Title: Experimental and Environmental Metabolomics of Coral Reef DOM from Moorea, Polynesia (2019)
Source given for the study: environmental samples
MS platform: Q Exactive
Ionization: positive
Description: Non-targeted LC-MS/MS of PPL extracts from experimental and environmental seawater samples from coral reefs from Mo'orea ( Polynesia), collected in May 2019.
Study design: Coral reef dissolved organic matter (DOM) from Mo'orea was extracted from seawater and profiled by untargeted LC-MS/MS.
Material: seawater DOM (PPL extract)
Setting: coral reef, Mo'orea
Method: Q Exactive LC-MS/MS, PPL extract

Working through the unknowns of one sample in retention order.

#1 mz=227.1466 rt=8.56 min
{"peaks": [[227.1467, 100.0, "C13H23OS+ (precursor)"], [100.1121, 22.9], [95.0856, 10.9, "C7H11+"], [177.1638, 8.0, "C13H21+ (loss of H2OS)"], [209.1653, 6.9], [81.0700, 5.1, "C6H9+"], [121.1012, 4.8, "C9H13+"], [135.1168, 2.7, "C10H15+ (loss of C3H8OS)"], [109.1012, 2.5, "C8H13+"], [101.1154, 2.3], [107.0856, 2.2, "C8H11+"], [93.0700, 1.7, "C7H9+"], [83.0857, 1.6, "C6H11+"], [131.0526, 1.5, "C6H11OS+ (loss of C7H12)"]]}
What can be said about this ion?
Ion C13H23OS+, likely [M+H]+ of C13H22OS; structure open. This scan alone may not settle the call. (p = 0.82)

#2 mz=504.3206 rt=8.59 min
{"peaks": [[89.0598, 100.0, "C4H9O2+"], [407.3369, 97.4, "C22H47O6+ (loss of H3NO3S)"], [133.0859, 59.9], [239.1490, 25.8, "C10H23O6+"], [85.1013, 15.2, "C6H13+"], [177.1122, 11.4, "C8H17O4+"], [257.2476, 8.1, "C16H33O2+"], [151.0966, 4.6, "C6H15O4+"], [97.1012, 4.0], [301.2738, 3.5], [195.1227, 3.4], [111.1169, 2.8], [117.0910, 2.5], [424.3629, 2.2]]}
Best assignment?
[M+NH4]+ of C22H46O9S; probably C12-alkyl-5-ethoxy-sulfate, CCCCCCCCCCCCOCCOCCOCCOCCOCCOS(=O)(=O)O or a near isomer. (p = 0.74).
Structure candidates for C22H46O9S [M+NH4]+, most likely first: C12-alkyl-5-ethoxy-sulfate, CCCCCCCCCCCCOCCOCCOCCOCCOCCOS(=O)(=O)O (0.74); not listed (0.26)

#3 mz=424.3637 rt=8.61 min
{"peaks": [[89.0598, 100.0], [133.0860, 52.8], [407.3371, 25.5, "C22H47O6+ (loss of NH3)"], [239.1491, 17.0, "C10H23O6+"], [85.1013, 16.1, "C6H13+"], [177.1123, 9.5], [257.2478, 5.0], [151.0967, 4.2, "C6H15O4+"], [97.1013, 3.9], [291.1959, 2.8], [101.0598, 2.7], [195.1228, 2.6], [111.1169, 2.5], [117.0912, 2.1]]}
Identity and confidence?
[M+NH4]+ of C22H46O6; probably Laureth-5, CCCCCCCCCCCCOCCOCCOCCOCCOCCO or a near isomer. (p = 0.82).
Structure candidates for C22H46O6 [M+NH4]+, most likely first: Laureth-5, CCCCCCCCCCCCOCCOCCOCCOCCOCCO (0.82); not listed (0.18)

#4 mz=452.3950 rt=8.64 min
{"peaks": [[89.0599, 100.0], [407.3372, 81.7, "C22H47O6+ (loss of C2H7N)"], [133.0860, 72.0], [239.1491, 34.7, "C10H23O6+"], [452.3985, 25.3, "C24H54NO6+ (precursor)"], [177.1125, 17.1], [85.1014, 15.7, "C6H13+"], [87.0442, 12.6, "C4H7O2+"], [99.0442, 11.6, "C5H7O2+"], [257.2477, 10.5], [111.0440, 7.6, "C6H7O2+"], [101.0598, 7.1, "C5H9O2+"], [129.0550, 6.1, "C6H9O3+"], [147.0654, 6.1, "C6H11O4+"]]}
What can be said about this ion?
[M+NH4]+ of C24H50O6; a weak lead is CCCCCCCCCCCCCCOCCOCCOCCOCCOCCO or something close to it. (p = 0.68).
Structure candidates for C24H50O6 [M+NH4]+, most likely first: CCCCCCCCCCCCCCOCCOCCOCCOCCOCCO (0.68); not listed (0.32)

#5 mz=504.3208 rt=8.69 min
{"peaks": [[407.3370, 100.0, "C22H47O6+ (loss of H3NO3S)"], [89.0598, 100.0, "C4H9O2+"], [133.0860, 60.1], [239.1490, 26.3, "C10H23O6+"], [85.1013, 16.2, "C6H13+"], [177.1122, 11.6, "C8H17O4+"], [257.2476, 8.2, "C16H33O2+"], [151.0966, 4.6, "C6H15O4+"], [97.1013, 4.1, "C7H13+"], [301.2739, 3.9], [195.1228, 3.6], [111.1169, 2.9], [117.0910, 2.3], [424.3630, 2.3]]}
Which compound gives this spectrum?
[M+NH4]+ of C22H46O9S; probably C12-alkyl-5-ethoxy-sulfate, CCCCCCCCCCCCOCCOCCOCCOCCOCCOS(=O)(=O)O or a near isomer. (p = 0.74).
Structure candidates for C22H46O9S [M+NH4]+, most likely first: C12-alkyl-5-ethoxy-sulfate, CCCCCCCCCCCCOCCOCCOCCOCCOCCOS(=O)(=O)O (0.74); not listed (0.26)

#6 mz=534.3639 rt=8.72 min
{"peaks": [[291.1957, 100.0, "C18H27O3+"], [345.2274, 17.7, "C18H33O6+"], [123.0805, 15.8, "C8H11O+"], [273.1852, 13.4, "C18H25O2+"], [109.0649, 11.9, "C7H9O+"], [327.2169, 11.3, "C18H31O5+"], [149.0963, 8.1, "C10H13O+"], [309.2062, 7.7], [125.0962, 5.0, "C8H13O+"], [217.1589, 4.1, "C15H21O+"], [223.1330, 3.6], [89.0598, 3.6], [255.1752, 3.1], [237.1465, 3.1]]}
What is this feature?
Tentative composition C27H52NO9+. (p = 0.57)

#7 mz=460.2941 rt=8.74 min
{"peaks": [[363.3110, 100.0, "C20H43O5+ (loss of H3NO3S)"], [89.0598, 87.9, "C4H9O2+"], [133.0861, 40.1], [195.1229, 37.5, "C8H19O5+"], [85.1014, 12.4, "C6H13+"], [177.1124, 9.9, "C8H17O4+"], [151.0968, 5.9, "C6H15O4+"], [107.0704, 5.1, "C4H11O3+"], [257.2480, 4.5, "C16H33O2+"], [99.0442, 4.1, "C5H7O2+"], [97.1014, 2.7], [147.0656, 2.1], [129.0548, 2.0], [111.1169, 2.0]]}
Annotation?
[M+NH4]+ of C20H42O8S; probably CCCCCCCCCCCCOCCOCCOCCOCCOS(=O)(=O)O or a near isomer. (p = 0.75).
Structure candidates for C20H42O8S [M+NH4]+, most likely first: CCCCCCCCCCCCOCCOCCOCCOCCOS(=O)(=O)O (0.75); not listed (0.25)

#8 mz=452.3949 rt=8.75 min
{"peaks": [[89.0599, 100.0], [133.0861, 66.5], [407.3372, 65.4, "C22H47O6+ (loss of C2H7N)"], [239.1493, 27.8, "C10H23O6+"], [452.4012, 17.2], [85.1014, 14.7, "C6H13+"], [177.1123, 13.4], [257.2481, 7.4], [99.0443, 7.2, "C5H7O2+"], [129.0911, 6.7, "C7H13O2+"], [129.0547, 5.9, "C6H9O3+"], [151.0971, 5.3, "C6H15O4+"], [87.0444, 5.3, "C4H7O2+"], [147.0655, 5.2, "C6H11O4+"]]}
Best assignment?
[M+NH4]+ of C24H50O6; a weak lead is CCCCCCCCCCCCCCOCCOCCOCCOCCOCCO or something close to it. (p = 0.68).
Structure candidates for C24H50O6 [M+NH4]+, most likely first: CCCCCCCCCCCCCCOCCOCCOCCOCCOCCO (0.68); not listed (0.32)

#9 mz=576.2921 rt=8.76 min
{"peaks": [[132.0445, 100.0, "C8H6NO+"], [496.4213, 65.5], [225.1024, 63.8, "C14H13N2O+"], [201.1122, 61.8, "C10H17O4+"], [323.1393, 59.8, "C19H19N2O3+"], [269.0923, 51.6, "C15H13N2O3+"], [129.0547, 51.2, "C6H9O3+"], [106.0652, 50.5, "C7H8N+"], [451.3632, 44.7], [147.0653, 42.1, "C6H11O4+"], [111.0441, 37.5, "C6H7O2+"], [89.0598, 35.6, "C4H9O2+"], [150.0551, 26.6, "C8H8NO2+"], [133.0860, 25.4]]}
What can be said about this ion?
Ion C29H42N3O9+, likely [M+NH4]+ of C29H38N2O9; structure open. (p = 0.86)

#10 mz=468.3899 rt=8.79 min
{"peaks": [[89.0598, 100.0], [133.0860, 49.0], [451.3633, 18.8, "C24H51O7+ (loss of NH3)"], [85.1013, 16.6, "C6H13+"], [177.1123, 13.9], [283.1753, 11.0, "C12H27O7+"], [257.2476, 7.8, "C16H33O2+"], [97.1013, 3.6], [117.0910, 3.3], [111.1169, 2.8], [301.2738, 2.8], [87.0442, 2.6], [239.1490, 2.1], [99.1169, 2.1]]}
Identity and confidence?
Ion C24H54NO7+, likely [M+NH4]+ of C24H50O7; structure open. (p = 0.82).
Structure candidates for C24H50O7 [M+NH4]+, most likely first: Hexaethylene glycol monododecyl ether, CCCCCCCCCCCCOCCOCCOCCOCCOCCOCCO (0.38); CCCCCCCCCCC(C)OCCOCCOCCOCCOCCOCCO (in silico) (0.05); not listed (0.57)

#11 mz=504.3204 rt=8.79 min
{"peaks": [[89.0598, 100.0, "C4H9O2+"], [407.3370, 91.5, "C22H47O6+ (loss of H3NO3S)"], [133.0860, 61.9], [239.1490, 25.1, "C10H23O6+"], [85.1013, 15.6, "C6H13+"], [177.1122, 11.2, "C8H17O4+"], [257.2476, 7.8, "C16H33O2+"], [151.0966, 4.6, "C6H15O4+"], [97.1012, 4.2, "C7H13+"], [291.1956, 3.8], [301.2738, 3.7], [195.1228, 3.1], [111.1169, 2.9], [117.0910, 2.6]]}
Identity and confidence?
[M+NH4]+ of C22H46O9S; probably C12-alkyl-5-ethoxy-sulfate, CCCCCCCCCCCCOCCOCCOCCOCCOCCOS(=O)(=O)O or a near isomer. Class: Organic sulfuric acids and derivatives. (p = 0.74).
Structure candidates for C22H46O9S [M+NH4]+, most likely first: C12-alkyl-5-ethoxy-sulfate, CCCCCCCCCCCCOCCOCCOCCOCCOCCOS(=O)(=O)O (0.74); not listed (0.26)

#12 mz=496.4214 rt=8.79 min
{"peaks": [[89.0599, 100.0], [133.0861, 67.8], [451.3635, 56.2, "C24H51O7+ (loss of C2H7N)"], [496.4216, 39.5, "C26H58NO7+ (precursor)"], [283.1755, 23.6, "C12H27O7+"], [177.1124, 23.5], [257.2476, 15.0, "C16H33O2+"], [85.1014, 14.2, "C6H13+"], [99.0442, 7.4, "C5H7O2+"], [301.2736, 6.2], [87.0442, 5.1, "C4H7O2+"], [147.0655, 4.5, "C6H11O4+"], [101.0598, 4.4, "C5H9O2+"], [195.1230, 4.4, "C8H19O5+"]]}
What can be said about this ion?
[M+NH4]+ of C26H54O7; a weak lead is 3,6,9,12,15,18-Hexaoxadotriacontan-1-ol, CCCCCCCCCCCCCCOCCOCCOCCOCCOCCOCCO or something close to it. (p = 0.59).
Structure candidates for C26H54O7 [M+NH4]+, most likely first: 3,6,9,12,15,18-Hexaoxadotriacontan-1-ol, CCCCCCCCCCCCCCOCCOCCOCCOCCOCCOCCO (0.59); not listed (0.41)

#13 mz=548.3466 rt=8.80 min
{"peaks": [[89.0598, 100.0, "C4H9O2+"], [451.3631, 61.0, "C24H51O7+ (loss of H3NO3S)"], [133.0859, 52.2], [177.1122, 16.4, "C8H17O4+"], [85.1013, 16.3, "C6H13+"], [283.1752, 15.5, "C12H27O7+"], [257.2475, 11.1, "C16H33O2+"], [468.3896, 6.1], [301.2738, 4.8, "C18H37O3+"], [97.1012, 3.8], [117.0910, 3.3], [111.1169, 2.7], [195.1227, 2.3], [87.0442, 2.3]]}
Annotation?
[M+NH4]+ of C24H50O10S; a weak lead is CCCCCCCCCCCCOCCOCCOCCOCCOCCOCCOS(=O)(=O)O or something close to it. Class: Organic sulfuric acids and derivatives. (p = 0.70).
Structure candidates for C24H50O10S [M+NH4]+, most likely first: CCCCCCCCCCCCOCCOCCOCCOCCOCCOCCOS(=O)(=O)O (0.70); not listed (0.30)

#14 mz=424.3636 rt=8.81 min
{"peaks": [[89.0598, 100.0], [133.0860, 52.7], [407.3371, 24.9, "C22H47O6+ (loss of NH3)"], [239.1492, 17.7, "C10H23O6+"], [85.1013, 16.5, "C6H13+"], [177.1123, 9.2], [257.2476, 5.1], [151.0967, 4.1, "C6H15O4+"], [97.1012, 3.7], [195.1228, 2.6], [111.1170, 2.3], [301.2745, 2.1], [83.0858, 2.1], [291.1956, 2.0]]}
What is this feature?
[M+NH4]+ of C22H46O6; probably Laureth-5, CCCCCCCCCCCCOCCOCCOCCOCCOCCO or a near isomer. (p = 0.82).
Structure candidates for C22H46O6 [M+NH4]+, most likely first: Laureth-5, CCCCCCCCCCCCOCCOCCOCCOCCOCCO (0.82); not listed (0.18)

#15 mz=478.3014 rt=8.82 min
{"peaks": [[215.1281, 100.0, "C11H19O4+"], [143.0705, 61.6, "C7H11O3+"], [111.0442, 52.9, "C6H7O2+"], [161.0810, 52.3, "C7H13O4+"], [201.1123, 38.2, "C10H17O4+"], [129.0547, 29.0, "C6H9O3+"], [361.1860, 24.2, "C17H29O8+"], [478.3024, 16.1, "C23H44NO9+ (precursor)"], [183.1017, 15.3, "C10H15O3+"], [101.0598, 11.3, "C5H9O2+"], [115.0755, 11.0, "C6H11O2+"], [147.0652, 10.0, "C6H11O4+"], [233.1387, 8.1, "C11H21O5+"], [83.0493, 6.2, "C5H7O+"]]}
Best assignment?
Ion C23H44NO9+, likely [M+NH4]+ of C23H40O9; structure open. (p = 0.89)

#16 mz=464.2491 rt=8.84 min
{"peaks": [[215.1278, 100.0, "C11H19O4+"], [111.0440, 68.8, "C6H7O2+"], [143.0703, 56.6, "C7H11O3+"], [161.0808, 52.9, "C7H13O4+"], [129.0545, 44.0, "C6H9O3+"], [201.1120, 40.4, "C10H17O4+"], [101.0597, 29.8, "C5H9O2+"], [147.0651, 17.5, "C6H11O4+"], [115.0753, 17.1, "C6H11O2+"], [183.1015, 16.8, "C10H15O3+"], [83.0492, 8.3, "C5H7O+"], [361.1856, 6.9, "C17H29O8+"], [97.0648, 3.9], [87.0441, 3.9]]}
What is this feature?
Ion C21H38NO10+, likely [M+NH4]+ of C21H34O10; structure open. Class: Carboxylic acids and derivatives. This scan alone may not settle the call. (p = 0.91)

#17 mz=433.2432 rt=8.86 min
{"peaks": [[111.0441, 100.0, "C6H7O2+"], [143.0703, 81.9, "C7H11O3+"], [215.1279, 79.1, "C11H19O4+"], [129.0546, 41.7, "C6H9O3+"], [161.0809, 39.1, "C7H13O4+"], [201.1121, 30.9, "C10H17O4+"], [115.0754, 25.8, "C6H11O2+"], [101.0597, 25.1, "C5H9O2+"], [183.1016, 18.0, "C10H15O3+"], [83.0493, 11.8, "C5H7O+"], [147.0652, 8.9, "C6H11O4+"], [97.0648, 5.3, "C6H9O+"], [325.1648, 1.3], [233.1382, 1.3]]}
Identity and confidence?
Ion C21H37O9+, likely [M+H]+ of C21H36O9; structure open. (p = 0.75)

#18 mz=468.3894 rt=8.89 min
{"peaks": [[89.0598, 100.0], [133.0859, 49.8], [451.3630, 17.2, "C24H51O7+ (loss of NH3)"], [85.1013, 16.1, "C6H13+"], [177.1122, 13.7], [283.1752, 11.4, "C12H27O7+"], [257.2475, 7.4, "C16H33O2+"], [97.1012, 3.7], [117.0910, 3.5], [301.2737, 2.8], [111.1168, 2.6], [87.0442, 2.6], [195.1227, 2.2], [239.1489, 2.2]]}
Annotation?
Ion C24H54NO7+, likely [M+NH4]+ of C24H50O7; structure open. (p = 0.82).
Structure candidates for C24H50O7 [M+NH4]+, most likely first: Hexaethylene glycol monododecyl ether, CCCCCCCCCCCCOCCOCCOCCOCCOCCOCCO (0.38); CCCCCCCCCCC(C)OCCOCCOCCOCCOCCOCCO (in silico) (0.05); not listed (0.57)

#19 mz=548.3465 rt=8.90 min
{"peaks": [[89.0597, 100.0, "C4H9O2+"], [451.3630, 55.7, "C24H51O7+ (loss of H3NO3S)"], [133.0859, 54.3], [177.1121, 17.0, "C8H17O4+"], [85.1013, 16.5, "C6H13+"], [283.1752, 14.9, "C12H27O7+"], [257.2475, 11.0, "C16H33O2+"], [201.1121, 10.5, "C10H17O4+"], [129.0546, 8.7, "C6H9O3+"], [111.0441, 8.6, "C6H7O2+"], [202.1155, 6.4], [468.3896, 5.5], [301.2736, 4.6, "C18H37O3+"], [97.1012, 4.3, "C7H13+"]]}
Annotation?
[M+NH4]+ of C24H50O10S; a weak lead is CCCCCCCCCCCCOCCOCCOCCOCCOCCOCCOS(=O)(=O)O or something close to it. Class: Organic sulfuric acids and derivatives. (p = 0.69).
Structure candidates for C24H50O10S [M+NH4]+, most likely first: CCCCCCCCCCCCOCCOCCOCCOCCOCCOCCOS(=O)(=O)O (0.69); not listed (0.31)

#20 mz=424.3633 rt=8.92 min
{"peaks": [[89.0598, 100.0], [133.0860, 51.8], [407.3370, 24.1, "C22H47O6+ (loss of NH3)"], [85.1013, 16.9, "C6H13+"], [239.1491, 16.4, "C10H23O6+"], [177.1123, 8.7], [257.2476, 4.9], [151.0967, 4.0, "C6H15O4+"], [97.1013, 3.5], [147.0653, 2.9], [291.1961, 2.7], [195.1227, 2.7], [301.2743, 2.4], [111.1169, 2.3]]}
What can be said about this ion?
[M+NH4]+ of C22H46O6; probably Laureth-5, CCCCCCCCCCCCOCCOCCOCCOCCOCCO or a near isomer. Class: Organooxygen compounds. (p = 0.82).
Structure candidates for C22H46O6 [M+NH4]+, most likely first: Laureth-5, CCCCCCCCCCCCOCCOCCOCCOCCOCCO (0.82); not listed (0.18)

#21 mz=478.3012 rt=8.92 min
{"peaks": [[215.1281, 100.0, "C11H19O4+"], [161.0810, 56.7, "C7H13O4+"], [143.0704, 55.5, "C7H11O3+"], [111.0441, 48.2, "C6H7O2+"], [201.1122, 41.7, "C10H17O4+"], [129.0547, 38.0, "C6H9O3+"], [361.1857, 26.5, "C17H29O8+"], [101.0599, 15.7, "C5H9O2+"], [478.3017, 15.6, "C23H44NO9+ (precursor)"], [147.0653, 14.9, "C6H11O4+"], [183.1018, 14.4, "C10H15O3+"], [115.0753, 10.3, "C6H11O2+"], [99.0441, 8.1, "C5H7O2+"], [233.1387, 8.1, "C11H21O5+"]]}
Best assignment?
Ion C23H44NO9+, likely [M+NH4]+ of C23H40O9; structure open. (p = 0.88)

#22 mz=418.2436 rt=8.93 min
{"peaks": [[291.1956, 100.0, "C18H27O3+"], [123.0804, 77.1, "C8H11O+"], [273.1850, 62.2, "C18H25O2+"], [81.0701, 41.0, "C6H9+"], [329.1695, 39.4], [327.1724, 37.2], [165.0911, 36.4, "C10H13O2+"], [365.1464, 35.0], [109.0648, 31.8, "C7H9O+"], [151.0755, 30.4, "C9H11O2+"], [169.0863, 28.0, "C9H13O3+"], [129.0547, 24.3, "C6H9O3+"], [105.0699, 24.2, "C8H9+"], [95.0856, 24.0, "C7H11+"]]}
What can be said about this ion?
Tentative composition C20H36NO8+. (p = 0.56)

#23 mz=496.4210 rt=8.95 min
{"peaks": [[89.0598, 100.0], [133.0860, 67.1], [451.3634, 53.4, "C24H51O7+ (loss of C2H7N)"], [496.4213, 40.1, "C26H58NO7+ (precursor)"], [87.0442, 26.5, "C4H7O2+"], [177.1123, 23.5], [283.1753, 23.0, "C12H27O7+"], [85.1014, 13.4, "C6H13+"], [257.2477, 13.3, "C16H33O2+"], [131.0704, 11.2, "C6H11O3+"], [301.2738, 6.4], [219.1227, 5.8, "C10H19O5+"], [307.1758, 5.5], [117.0911, 4.5, "C6H13O2+"]]}
Identity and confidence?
[M+NH4]+ of C26H54O7; a weak lead is 3,6,9,12,15,18-Hexaoxadotriacontan-1-ol, CCCCCCCCCCCCCCOCCOCCOCCOCCOCCOCCO or something close to it. (p = 0.58).
Structure candidates for C26H54O7 [M+NH4]+, most likely first: 3,6,9,12,15,18-Hexaoxadotriacontan-1-ol, CCCCCCCCCCCCCCOCCOCCOCCOCCOCCOCCO (0.58); not listed (0.42)

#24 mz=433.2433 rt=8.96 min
{"peaks": [[215.1281, 100.0, "C11H19O4+"], [111.0442, 92.5, "C6H7O2+"], [161.0810, 80.2, "C7H13O4+"], [143.0704, 69.2, "C7H11O3+"], [129.0547, 63.7, "C6H9O3+"], [201.1123, 41.1, "C10H17O4+"], [101.0598, 28.1, "C5H9O2+"], [115.0755, 27.4, "C6H11O2+"], [183.1018, 24.7, "C10H15O3+"], [147.0653, 24.2, "C6H11O4+"], [83.0493, 12.9, "C5H7O+"], [97.0649, 5.5, "C6H9O+"], [233.1385, 1.9], [137.0964, 1.5]]}
What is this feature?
Ion C21H37O9+, likely [M+H]+ of C21H36O9; structure open. (p = 0.75)

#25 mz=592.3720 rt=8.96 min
{"peaks": [[89.0598, 100.0, "C4H9O2+"], [133.0860, 58.4], [495.3895, 49.9, "C26H55O8+ (loss of H3NO3S)"], [85.1013, 16.6, "C6H13+"], [177.1122, 16.4, "C8H17O4+"], [201.1122, 16.2, "C10H17O4+"], [512.4158, 13.2], [327.2014, 11.3, "C14H31O8+"], [257.2476, 9.6, "C16H33O2+"], [301.2739, 7.3, "C18H37O3+"], [129.0546, 6.6, "C6H9O3+"], [117.0911, 5.7, "C6H13O2+"], [111.0441, 5.6, "C6H7O2+"], [401.2175, 5.2]]}
Best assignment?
[M+NH4]+ of C26H54O11S; a weak lead is CCCCCCCCCCCCOCCOCCOCCOCCOCCOCCOCCOS(=O)(=O)O or something close to it. Class: Organic sulfuric acids and derivatives. (p = 0.57).
Structure candidates for C26H54O11S [M+NH4]+, most likely first: CCCCCCCCCCCCOCCOCCOCCOCCOCCOCCOCCOS(=O)(=O)O (0.57); not listed (0.43)

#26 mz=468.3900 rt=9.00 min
{"peaks": [[89.0598, 100.0], [133.0860, 49.6], [451.3632, 18.9, "C24H51O7+ (loss of NH3)"], [85.1013, 16.3, "C6H13+"], [177.1122, 13.9], [283.1753, 11.5, "C12H27O7+"], [257.2476, 7.3, "C16H33O2+"], [97.1013, 3.9], [117.0911, 3.4], [301.2737, 3.0], [87.0442, 2.8], [111.1169, 2.7], [195.1227, 2.4], [99.1169, 1.9]]}
What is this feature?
Ion C24H54NO7+, likely [M+NH4]+ of C24H50O7; structure open. (p = 0.82).
Structure candidates for C24H50O7 [M+NH4]+, most likely first: Hexaethylene glycol monododecyl ether, CCCCCCCCCCCCOCCOCCOCCOCCOCCOCCO (0.38); CCCCCCCCCCC(C)OCCOCCOCCOCCOCCOCCO (in silico) (0.05); not listed (0.57)

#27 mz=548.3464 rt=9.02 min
{"peaks": [[89.0598, 100.0, "C4H9O2+"], [451.3631, 60.7, "C24H51O7+ (loss of H3NO3S)"], [133.0859, 53.9], [85.1013, 16.7, "C6H13+"], [177.1122, 16.6, "C8H17O4+"], [283.1752, 15.5, "C12H27O7+"], [257.2475, 10.8, "C16H33O2+"], [468.3896, 6.1], [301.2737, 5.0, "C18H37O3+"], [97.1012, 4.2, "C7H13+"], [117.0910, 3.2], [111.1169, 3.0], [87.0441, 2.4], [195.1226, 2.4]]}
Annotation?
[M+NH4]+ of C24H50O10S; a weak lead is CCCCCCCCCCCCOCCOCCOCCOCCOCCOCCOS(=O)(=O)O or something close to it. Class: Organic sulfuric acids and derivatives. (p = 0.70).
Structure candidates for C24H50O10S [M+NH4]+, most likely first: CCCCCCCCCCCCOCCOCCOCCOCCOCCOCCOS(=O)(=O)O (0.70); not listed (0.30)

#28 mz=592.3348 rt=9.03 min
{"peaks": [[89.0597, 100.0, "C4H9O2+"], [133.0859, 59.8], [495.3893, 49.2], [177.1122, 16.9, "C8H17O4+"], [85.1013, 16.7, "C6H13+"], [512.4156, 13.3], [327.2014, 11.6, "C14H31O8+"], [257.2475, 9.9, "C16H33O2+"], [301.2737, 7.8, "C18H37O3+"], [117.0910, 5.7, "C6H13O2+"], [201.1120, 4.8, "C10H17O4+"], [97.1012, 4.4, "C7H13+"], [221.1382, 4.0, "C10H21O5+"], [87.0441, 3.8]]}
Identity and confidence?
Ion C28H50NO12+, likely [M+NH4]+ of C28H46O12; structure open. (p = 0.83)

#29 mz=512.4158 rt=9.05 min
{"peaks": [[89.0598, 100.0, "C4H9O2+"], [133.0859, 53.1], [85.1013, 16.9, "C6H13+"], [177.1122, 14.7, "C8H17O4+"], [495.3894, 12.4, "C26H55O8+ (loss of NH3)"], [327.2015, 7.9, "C14H31O8+"], [257.2476, 7.1, "C16H33O2+"], [117.0910, 5.0, "C6H13O2+"], [301.2737, 4.4], [97.1012, 4.4, "C7H13+"], [87.0442, 3.7], [111.1169, 3.1], [221.1385, 2.8], [283.1757, 2.1]]}
Identity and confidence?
[M+NH4]+ of C26H54O8; probably Dodecylheptaglycol, CCCCCCCCCCCCOCCOCCOCCOCCOCCOCCOCCO or a near isomer. (p = 0.70).
Structure candidates for C26H54O8 [M+NH4]+, most likely first: Dodecylheptaglycol, CCCCCCCCCCCCOCCOCCOCCOCCOCCOCCOCCO (0.70); not listed (0.30)
